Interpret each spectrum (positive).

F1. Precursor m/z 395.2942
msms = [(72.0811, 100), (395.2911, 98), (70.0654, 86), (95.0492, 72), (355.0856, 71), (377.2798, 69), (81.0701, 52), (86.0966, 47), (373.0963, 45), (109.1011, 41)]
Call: Tentative composition C22H39N2O4+. tR 165 s.
Peaks:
70.0654 = C4H8N+
72.0811 = C4H10N+
81.0701 = C6H9+
86.0966 = C5H12N+
95.0492 = C6H7O+
109.1011 = C8H13+
377.2798 = C22H37N2O3+ (H2O lost)
395.2911 = C22H39N2O4+ precursor

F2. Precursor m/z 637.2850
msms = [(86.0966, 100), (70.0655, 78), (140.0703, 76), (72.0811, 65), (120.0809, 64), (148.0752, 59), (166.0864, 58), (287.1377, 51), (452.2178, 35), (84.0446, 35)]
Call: C33H41N4O9+; most likely C33H40N4O9 as [M+H]+. No structure assigned. tR 167 s.
Peaks:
70.0655 = C4H8N+
72.0811 = C4H10N+
84.0446 = C4H6NO+
86.0966 = C5H12N+
120.0809 = C8H10N+
140.0703 = C7H10NO2+
148.0752 = C9H10NO+
166.0864 = C9H12NO2+
287.1377 = C16H19N2O3+
452.2178 = C25H30N3O5+

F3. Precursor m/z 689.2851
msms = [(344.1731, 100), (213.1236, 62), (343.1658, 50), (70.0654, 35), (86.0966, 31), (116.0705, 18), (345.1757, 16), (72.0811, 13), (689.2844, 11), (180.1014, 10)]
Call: Low-mass fragments fit 116.0705 C5H10NO2+, 86.0966 C5H12N+, 72.0811 C4H10N+, 70.0654 C4H8N+. Commonly read as 86.0966 (leucine or isoleucine immonium), 70.0654 (proline immonium), though other structures fit. No confident formula. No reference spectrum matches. tR 169 s.

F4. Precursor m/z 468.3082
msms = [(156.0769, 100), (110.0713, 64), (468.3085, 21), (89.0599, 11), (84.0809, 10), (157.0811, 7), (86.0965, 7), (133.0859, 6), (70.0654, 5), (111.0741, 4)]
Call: Tentative composition C24H42N3O6+. A better scan would help confirm this. tR 175 s.
Peaks:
70.0654 = C4H8N+
84.0809 = C5H10N+
86.0965 = C5H12N+
110.0713 = C5H8N3+
156.0769 = C6H10N3O2+
468.3085 = C24H42N3O6+ precursor

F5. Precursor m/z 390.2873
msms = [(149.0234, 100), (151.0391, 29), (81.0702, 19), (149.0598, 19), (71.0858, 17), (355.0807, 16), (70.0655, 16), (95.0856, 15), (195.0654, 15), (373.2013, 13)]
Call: Tentative composition C20H40NO6+. A better scan would help confirm this. tR 175 s.
Peaks:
71.0858 = C5H11+
81.0702 = C6H9+
95.0856 = C7H11+
149.0234 = C8H5O3+
149.0598 = C9H9O2+
151.0391 = C8H7O3+
195.0654 = C10H11O4+

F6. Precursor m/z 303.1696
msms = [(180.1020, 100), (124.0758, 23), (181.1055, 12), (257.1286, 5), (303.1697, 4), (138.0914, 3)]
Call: Tentative composition C17H23N2O3+. tR 179 s.
Peaks:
124.0758 = C7H10NO+
180.1020 = C10H14NO2+
257.1286 = C15H17N2O2+ (C2H6O lost)
303.1697 = C17H23N2O3+ precursor

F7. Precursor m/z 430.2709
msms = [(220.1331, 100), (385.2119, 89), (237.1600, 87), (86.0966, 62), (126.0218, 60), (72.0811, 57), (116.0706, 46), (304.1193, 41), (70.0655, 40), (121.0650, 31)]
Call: Neutral losses: C2H7N to 385.2119. Low-mass fragments fit 116.0706 C5H10NO2+, 86.0966 C5H12N+, 72.0811 C4H10N+, 70.0655 C4H8N+. Commonly read as 86.0966 (leucine or isoleucine immonium), 70.0655 (proline immonium), though other structures fit. Tentative formulas, best first: C22H41NO5P+ 0.12. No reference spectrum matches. tR 182 s.

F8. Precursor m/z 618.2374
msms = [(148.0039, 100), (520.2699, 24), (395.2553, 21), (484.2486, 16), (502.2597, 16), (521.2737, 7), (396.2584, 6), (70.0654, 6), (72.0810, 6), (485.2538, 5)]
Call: [M+Na]+ of C26H45NO10S2; a weak lead is 3-Sulfocholyltaurine, CC(CCC(=O)NCCS(=O)(=O)O)C1CCC2C3C(O)CC4CC(OS(=O)(=O)O)CCC4(C)C3CC(O)C12C or something close to it. tR 192 s.
Possible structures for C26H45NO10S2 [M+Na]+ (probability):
0.14 3-Sulfocholyltaurine, CC(CCC(=O)NCCS(=O)(=O)O)C1CCC2C3C(O)CC4CC(OS(=O)(=O)O)CCC4(C)C3CC(O)C12C
0.09 CC(CCC(=O)NCCS(=O)(=O)O)C1CCC2C3C(OS(=O)(=O)O)CC4CC(O)CCC4(C)C3CC(O)C12C
0.07 CC(CCC(=O)NCCS(=O)(=O)O)C1CCC2C3C(OS(=O)(=O)O)C(O)C4CC(O)CCC4(C)C3CCC12C
0.70 something else
Peaks:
70.0654 = C4H8N+
72.0810 = C4H10N+
520.2699 = C26H43NNaO6S+ (H2O4S lost)

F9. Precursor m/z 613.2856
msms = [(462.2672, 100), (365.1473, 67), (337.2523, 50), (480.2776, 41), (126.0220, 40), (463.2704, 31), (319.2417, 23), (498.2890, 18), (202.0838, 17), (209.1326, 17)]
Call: C26H49N2O10S2+; most likely C26H45NO10S2 as [M+NH4]+. No structure assigned. A better scan would help confirm this. tR 193 s.
Peaks:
126.0220 = C2H8NO3S+
365.1473 = C16H29O5S2+
462.2672 = C22H40NO9+
480.2776 = C22H42NO10+
498.2890 = C23H48NO6S2+

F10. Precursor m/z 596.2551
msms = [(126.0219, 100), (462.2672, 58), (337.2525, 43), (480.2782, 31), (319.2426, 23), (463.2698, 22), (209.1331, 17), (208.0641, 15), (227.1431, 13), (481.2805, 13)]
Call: [M+H]+ of C26H45NO10S2; a weak lead is 3-Sulfocholyltaurine, CC(CCC(=O)NCCS(=O)(=O)O)C1CCC2C3C(O)CC4CC(OS(=O)(=O)O)CCC4(C)C3CC(O)C12C or something close to it. tR 200 s.
Possible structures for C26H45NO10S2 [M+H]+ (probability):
0.13 3-Sulfocholyltaurine, CC(CCC(=O)NCCS(=O)(=O)O)C1CCC2C3C(O)CC4CC(OS(=O)(=O)O)CCC4(C)C3CC(O)C12C
0.06 CC(CCC(=O)NCCS(=O)(=O)O)C1CCC2C3C(OS(=O)(=O)O)CC4CC(O)CCC4(C)C3CC(O)C12C
0.03 CC(CCC(=O)NCCS(=O)(=O)O)C1CCC2C3C(OS(=O)(=O)O)C(O)C4CC(O)CCC4(C)C3CCC12C
0.78 something else
Peaks:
126.0219 = C2H8NO3S+
208.0641 = C7H14NO4S+
209.1331 = C16H17+
227.1431 = C16H19O+
319.2426 = C24H31+
337.2525 = C24H33O+
462.2672 = C22H40NO9+

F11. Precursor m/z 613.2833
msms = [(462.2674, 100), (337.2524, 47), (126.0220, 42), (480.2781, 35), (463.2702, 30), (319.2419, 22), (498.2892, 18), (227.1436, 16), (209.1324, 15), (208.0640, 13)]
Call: [M+NH4]+ of C26H45NO10S2; a weak lead is 3-Sulfocholyltaurine, CC(CCC(=O)NCCS(=O)(=O)O)C1CCC2C3C(O)CC4CC(OS(=O)(=O)O)CCC4(C)C3CC(O)C12C or something close to it. tR 204 s.
Possible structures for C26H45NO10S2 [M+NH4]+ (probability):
0.28 3-Sulfocholyltaurine, CC(CCC(=O)NCCS(=O)(=O)O)C1CCC2C3C(O)CC4CC(OS(=O)(=O)O)CCC4(C)C3CC(O)C12C
0.14 CC(CCC(=O)NCCS(=O)(=O)O)C1CCC2C3C(OS(=O)(=O)O)CC4CC(O)CCC4(C)C3CC(O)C12C
0.03 CC(CCC(=O)NCCS(=O)(=O)O)C1CCC2C3C(O)CC4CC(O)CCC4(C)C3CC(OS(=O)(=O)O)C12C (in silico)
0.55 something else
Peaks:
126.0220 = C2H8NO3S+
208.0640 = C7H14NO4S+
227.1436 = C16H19O+
498.2892 = C23H48NO6S2+

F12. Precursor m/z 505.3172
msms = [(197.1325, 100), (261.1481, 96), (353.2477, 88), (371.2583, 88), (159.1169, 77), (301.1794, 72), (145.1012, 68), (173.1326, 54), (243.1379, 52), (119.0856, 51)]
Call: C29H45O7+; most likely C29H44O7 as [M+H]+. No structure assigned. tR 208 s.
Possible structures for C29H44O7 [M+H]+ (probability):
0.05 COC(=O)CCC(C)C1CCC2C3C(OC(C)=O)CC4CC(OC(C)=O)CCC4(C)C3CC(=O)C12C
0.04 COC(=O)CCC(C)C1CCC2C3C(OC(C)=O)CC4C(OC(C)=O)C(=O)CCC4(C)C3CCC12C
0.04 COC(=O)CCC(C)C1CCC2C3CCC4CC(OC(C)=O)CCC4(C)C3C(=O)C(OC(C)=O)C12C
0.87 something else
Peaks:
119.0856 = C9H11+
145.1012 = C11H13+
159.1169 = C12H15+
173.1326 = C13H17+
197.1325 = C15H17+
243.1379 = C16H19O2+
261.1481 = C16H21O3+
301.1794 = C19H25O3+
353.2477 = C24H33O2+
371.2583 = C24H35O3+

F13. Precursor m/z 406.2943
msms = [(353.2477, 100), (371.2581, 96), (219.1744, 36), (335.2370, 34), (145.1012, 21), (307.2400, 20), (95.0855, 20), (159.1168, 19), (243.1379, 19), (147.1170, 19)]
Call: C24H40NO4+; most likely C24H36O4 as [M+NH4]+. No structure assigned. Class: Steroids and steroid derivatives. A better scan would help confirm this. tR 212 s.
Possible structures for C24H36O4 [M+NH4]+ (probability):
0.39 3,12-Diketocholanic acid, CC(CCC(=O)O)C1CCC2C3CCC4CC(=O)CCC4(C)C3CC(=O)C12C
0.05 3,6-Diketocholanic acid, CC(CCC(=O)O)C1CCC2C3CC(=O)C4CC(=O)CCC4(C)C3CCC12C
0.56 something else
Peaks:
95.0855 = C7H11+
145.1012 = C11H13+
147.1170 = C11H15+
159.1168 = C12H15+
219.1744 = C15H23O+
307.2400 = C23H31+ (CH9NO4 lost)
335.2370 = C24H31O+ (H9NO3 lost)
353.2477 = C24H33O2+ (2 H2O + NH3 lost)
371.2581 = C24H35O3+ (H2O + NH3 lost)

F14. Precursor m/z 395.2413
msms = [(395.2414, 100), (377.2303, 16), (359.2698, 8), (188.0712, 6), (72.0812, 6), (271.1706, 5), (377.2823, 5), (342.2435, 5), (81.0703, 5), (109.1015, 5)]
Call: Neutral losses: H2O to 377.2303. Low-mass fragments fit 109.1015 C8H13+, 81.0703 C6H9+, 72.0812 C4H10N+. No confident formula. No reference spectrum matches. tR 212 s.

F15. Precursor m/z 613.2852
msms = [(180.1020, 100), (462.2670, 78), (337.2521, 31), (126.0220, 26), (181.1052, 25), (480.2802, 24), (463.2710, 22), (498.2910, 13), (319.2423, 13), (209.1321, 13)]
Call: [M+NH4]+ of C26H45NO10S2; a weak lead is 3-Sulfocholyltaurine, CC(CCC(=O)NCCS(=O)(=O)O)C1CCC2C3C(O)CC4CC(OS(=O)(=O)O)CCC4(C)C3CC(O)C12C or something close to it. tR 226 s.
Possible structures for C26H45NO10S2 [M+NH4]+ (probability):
0.13 3-Sulfocholyltaurine, CC(CCC(=O)NCCS(=O)(=O)O)C1CCC2C3C(O)CC4CC(OS(=O)(=O)O)CCC4(C)C3CC(O)C12C
0.06 CC(CCC(=O)NCCS(=O)(=O)O)C1CCC2C3C(OS(=O)(=O)O)CC4CC(O)CCC4(C)C3CC(O)C12C
0.04 CC(CCC(=O)NCCS(=O)(=O)O)C1CCC2C3C(OS(=O)(=O)O)C(O)C4CC(O)CCC4(C)C3CCC12C
0.77 something else
Peaks:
126.0220 = C2H8NO3S+
180.1020 = C10H14NO2+
462.2670 = C22H40NO9+
498.2910 = C23H48NO6S2+

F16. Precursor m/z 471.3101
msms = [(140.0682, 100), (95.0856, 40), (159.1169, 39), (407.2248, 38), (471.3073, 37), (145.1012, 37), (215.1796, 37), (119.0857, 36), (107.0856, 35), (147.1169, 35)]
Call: Ion formula C29H43O5+; adduct and structure open. tR 228 s.
Peaks:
95.0856 = C7H11+
107.0856 = C8H11+
119.0857 = C9H11+
145.1012 = C11H13+
147.1169 = C11H15+
159.1169 = C12H15+
215.1796 = C16H23+
471.3073 = C29H43O5+ precursor

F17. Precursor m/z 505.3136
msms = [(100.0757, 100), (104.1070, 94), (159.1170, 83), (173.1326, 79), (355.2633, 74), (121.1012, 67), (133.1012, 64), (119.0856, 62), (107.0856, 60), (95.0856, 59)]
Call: C29H45O7+; most likely C29H44O7 as [M+H]+. No structure assigned. tR 232 s.
Peaks:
95.0856 = C7H11+
107.0856 = C8H11+
119.0856 = C9H11+
133.1012 = C10H13+
159.1170 = C12H15+
173.1326 = C13H17+
355.2633 = C24H35O2+

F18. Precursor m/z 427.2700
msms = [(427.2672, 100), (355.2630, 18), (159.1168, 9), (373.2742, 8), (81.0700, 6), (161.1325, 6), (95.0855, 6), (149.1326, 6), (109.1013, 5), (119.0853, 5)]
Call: Tentative composition C23H39O7+. This ion alone may not settle the call. tR 238 s.
Peaks:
81.0700 = C6H9+
95.0855 = C7H11+
109.1013 = C8H13+
119.0853 = C9H11+
149.1326 = C11H17+
159.1168 = C12H15+
161.1325 = C12H17+
427.2672 = C23H39O7+ precursor

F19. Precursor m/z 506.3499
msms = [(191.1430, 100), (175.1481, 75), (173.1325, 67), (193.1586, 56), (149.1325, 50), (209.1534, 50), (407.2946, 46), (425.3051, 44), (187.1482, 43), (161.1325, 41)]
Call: Low-mass fragments fit 173.1325 C13H17+, 161.1325 C12H17+, 149.1325 C11H17+. Tentative formulas, best first: C29H48NO6+ 0.35. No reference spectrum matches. tR 239 s.

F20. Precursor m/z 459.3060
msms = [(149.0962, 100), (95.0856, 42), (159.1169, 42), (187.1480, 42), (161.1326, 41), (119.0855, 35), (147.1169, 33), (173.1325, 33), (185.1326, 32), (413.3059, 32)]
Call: Tentative formulas, best first: C23H43N2O7+ 0.56. The first would be C23H42N2O7 as [M+H]+. Under C23H43N2O7+: fragments: 187.1480 C14H19+, 185.1326 C14H17+, 173.1325 C13H17+, 161.1326 C12H17+, 159.1169 C12H15+, 149.0962 C10H13O+, 147.1169 C11H15+, 119.0855 C9H11+, 95.0856 C7H11+. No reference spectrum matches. tR 239 s.

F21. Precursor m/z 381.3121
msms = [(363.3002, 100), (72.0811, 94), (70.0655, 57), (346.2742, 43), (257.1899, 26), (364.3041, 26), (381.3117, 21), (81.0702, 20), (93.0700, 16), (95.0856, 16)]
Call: C22H41N2O3+; most likely C22H40N2O3 as [M+H]+. No structure assigned. tR 245 s.
Possible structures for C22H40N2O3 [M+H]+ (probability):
0.10 CCCCCC(O)C=CC1CCC(=O)C1CCCCC(=O)NCCCCN (in silico)
0.90 something else
Peaks:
70.0655 = C4H8N+
72.0811 = C4H10N+
81.0702 = C6H9+
93.0700 = C7H9+
95.0856 = C7H11+
346.2742 = C22H36NO2+ (H2O + NH3 lost)
363.3002 = C22H39N2O2+ (H2O lost)
381.3117 = C22H41N2O3+ precursor

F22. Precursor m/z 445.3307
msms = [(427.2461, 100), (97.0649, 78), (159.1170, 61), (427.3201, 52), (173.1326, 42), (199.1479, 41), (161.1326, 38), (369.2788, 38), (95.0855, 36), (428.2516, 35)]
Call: C28H45O4+; most likely C28H44O4 as [M+H]+. No structure assigned. tR 251 s.
Peaks:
95.0855 = C7H11+
97.0649 = C6H9O+
159.1170 = C12H15+
161.1326 = C12H17+
173.1326 = C13H17+
199.1479 = C15H19+
369.2788 = C25H37O2+ (C3H8O2 lost)
427.3201 = C28H43O3+ (H2O lost)

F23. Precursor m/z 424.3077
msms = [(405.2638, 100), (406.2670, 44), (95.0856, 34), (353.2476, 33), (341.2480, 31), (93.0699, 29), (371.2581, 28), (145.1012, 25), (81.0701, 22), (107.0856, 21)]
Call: C24H42NO5+; most likely C24H38O5 as [M+NH4]+. No structure assigned. Class: Steroids and steroid derivatives. tR 251 s.
Possible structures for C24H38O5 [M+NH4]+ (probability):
0.12 3beta,7alpha,12alpha-Trihydroxychol-5-en-24-oic Acid, CC(CCC(=O)O)C1CCC2C3C(O)C=C4CC(O)CCC4(C)C3CC(O)C12C
0.88 something else
Peaks:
81.0701 = C6H9+
93.0699 = C7H9+
95.0856 = C7H11+
107.0856 = C8H11+
145.1012 = C11H13+
341.2480 = C23H33O2+ (CH9NO3 lost)
353.2476 = C24H33O2+ (H9NO3 lost)
371.2581 = C24H35O3+ (2 H2O + NH3 lost)

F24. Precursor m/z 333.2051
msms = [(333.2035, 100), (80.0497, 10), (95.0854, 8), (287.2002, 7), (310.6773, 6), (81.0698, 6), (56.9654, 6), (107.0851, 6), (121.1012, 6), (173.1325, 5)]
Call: Tentative composition C18H30NaO4+. tR 258 s.
Peaks:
81.0698 = C6H9+
95.0854 = C7H11+
107.0851 = C8H11+
173.1325 = C13H17+
287.2002 = C17H28NaO2+ (CH2O2 lost)
333.2035 = C18H30NaO4+ precursor

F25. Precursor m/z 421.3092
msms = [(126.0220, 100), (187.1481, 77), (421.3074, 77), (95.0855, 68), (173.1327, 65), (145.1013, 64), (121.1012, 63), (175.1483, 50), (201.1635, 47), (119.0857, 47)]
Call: Ion formula C29H41O2+; adduct and structure open. tR 261 s.
Peaks:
95.0855 = C7H11+
119.0857 = C9H11+
145.1013 = C11H13+
173.1327 = C13H17+
175.1483 = C13H19+
187.1481 = C14H19+
201.1635 = C15H21+
421.3074 = C29H41O2+ precursor

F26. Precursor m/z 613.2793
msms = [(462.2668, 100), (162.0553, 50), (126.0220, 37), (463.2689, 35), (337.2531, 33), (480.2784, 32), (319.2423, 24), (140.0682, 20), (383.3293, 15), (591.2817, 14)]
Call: [M+NH4]+ of C26H45NO10S2; a weak lead is 3-Sulfocholyltaurine, CC(CCC(=O)NCCS(=O)(=O)O)C1CCC2C3C(O)CC4CC(OS(=O)(=O)O)CCC4(C)C3CC(O)C12C or something close to it. tR 262 s.
Possible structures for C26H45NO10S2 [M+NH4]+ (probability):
0.13 3-Sulfocholyltaurine, CC(CCC(=O)NCCS(=O)(=O)O)C1CCC2C3C(O)CC4CC(OS(=O)(=O)O)CCC4(C)C3CC(O)C12C
0.07 CC(CCC(=O)NCCS(=O)(=O)O)C1CCC2C3C(OS(=O)(=O)O)CC4CC(O)CCC4(C)C3CC(O)C12C
0.03 CC(CCC(=O)NCCS(=O)(=O)O)C1CCC2C3C(O)CC4CC(O)CCC4(C)C3CC(OS(=O)(=O)O)C12C (in silico)
0.77 something else
Peaks:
126.0220 = C2H8NO3S+
162.0553 = C9H8NO2+
383.3293 = C22H43N2O3+
462.2668 = C22H40NO9+

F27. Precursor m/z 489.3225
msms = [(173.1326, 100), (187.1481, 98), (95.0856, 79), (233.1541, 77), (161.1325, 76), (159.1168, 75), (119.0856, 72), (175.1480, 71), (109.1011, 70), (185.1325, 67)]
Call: Low-mass fragments fit 173.1326 C13H17+, 161.1325 C12H17+, 159.1168 C12H15+, 119.0856 C9H11+, 109.1011 C8H13+, 95.0856 C7H11+. No confident formula. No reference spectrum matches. tR 272 s.

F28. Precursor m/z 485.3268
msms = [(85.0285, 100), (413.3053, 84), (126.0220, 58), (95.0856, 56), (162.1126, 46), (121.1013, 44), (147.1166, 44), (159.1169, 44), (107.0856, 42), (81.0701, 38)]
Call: Ion formula C30H45O5+; adduct and structure open. A better scan would help confirm this. tR 273 s.
Peaks:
81.0701 = C6H9+
85.0285 = C4H5O2+
95.0856 = C7H11+
107.0856 = C8H11+
147.1166 = C11H15+
159.1169 = C12H15+
413.3053 = C27H41O3+ (C3H4O2 lost)

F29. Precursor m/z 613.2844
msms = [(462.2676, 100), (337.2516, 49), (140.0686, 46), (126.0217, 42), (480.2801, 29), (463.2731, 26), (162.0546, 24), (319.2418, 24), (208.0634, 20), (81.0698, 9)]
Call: [M+NH4]+ of C26H45NO10S2; a weak lead is 3-Sulfocholyltaurine, CC(CCC(=O)NCCS(=O)(=O)O)C1CCC2C3C(O)CC4CC(OS(=O)(=O)O)CCC4(C)C3CC(O)C12C or something close to it. A better scan would help confirm this. tR 275 s.
Possible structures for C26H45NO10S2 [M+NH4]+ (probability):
0.22 3-Sulfocholyltaurine, CC(CCC(=O)NCCS(=O)(=O)O)C1CCC2C3C(O)CC4CC(OS(=O)(=O)O)CCC4(C)C3CC(O)C12C
0.11 CC(CCC(=O)NCCS(=O)(=O)O)C1CCC2C3C(OS(=O)(=O)O)CC4CC(O)CCC4(C)C3CC(O)C12C
0.67 something else
Peaks:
81.0698 = C6H9+
126.0217 = C2H8NO3S+
162.0546 = C9H8NO2+
208.0634 = C7H14NO4S+

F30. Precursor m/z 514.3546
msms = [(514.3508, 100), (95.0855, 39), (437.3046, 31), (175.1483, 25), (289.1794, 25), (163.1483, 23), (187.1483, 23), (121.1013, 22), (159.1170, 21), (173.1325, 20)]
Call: Tentative composition C31H48NO5+. A better scan would help confirm this. tR 281 s.
Peaks:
95.0855 = C7H11+
159.1170 = C12H15+
163.1483 = C12H19+
173.1325 = C13H17+
175.1483 = C13H19+
187.1483 = C14H19+
289.1794 = C18H25O3+
437.3046 = C29H41O3+ (C2H7NO2 lost)
514.3508 = C31H48NO5+ precursor

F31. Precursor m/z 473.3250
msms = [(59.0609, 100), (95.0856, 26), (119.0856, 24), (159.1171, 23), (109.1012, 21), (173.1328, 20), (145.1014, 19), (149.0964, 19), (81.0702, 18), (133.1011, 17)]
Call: C29H45O5+; most likely C29H44O5 as [M+H]+. No structure assigned. tR 292 s.
Peaks:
81.0702 = C6H9+
95.0856 = C7H11+
109.1012 = C8H13+
119.0856 = C9H11+
133.1011 = C10H13+
145.1014 = C11H13+
149.0964 = C10H13O+
159.1171 = C12H15+
173.1328 = C13H17+

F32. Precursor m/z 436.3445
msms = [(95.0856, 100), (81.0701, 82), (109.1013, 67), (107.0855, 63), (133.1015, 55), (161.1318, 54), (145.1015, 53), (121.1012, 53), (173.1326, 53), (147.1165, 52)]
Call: Ion formula C26H46NO4+; adduct and structure open. A better scan would help confirm this. tR 301 s.
Peaks:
81.0701 = C6H9+
95.0856 = C7H11+
107.0855 = C8H11+
109.1013 = C8H13+
133.1015 = C10H13+
145.1015 = C11H13+
147.1165 = C11H15+
161.1318 = C12H17+
173.1326 = C13H17+

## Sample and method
Sample origin: Mus musculus
Mass spectrometer: Q Exactive
Preparation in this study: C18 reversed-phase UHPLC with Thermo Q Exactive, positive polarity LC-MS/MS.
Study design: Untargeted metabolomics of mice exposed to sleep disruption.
Strain: C57BL/6N
Treatment: sleep disruption (group not specified)
Method: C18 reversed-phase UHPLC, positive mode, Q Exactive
Data set: ONR MouseStudy
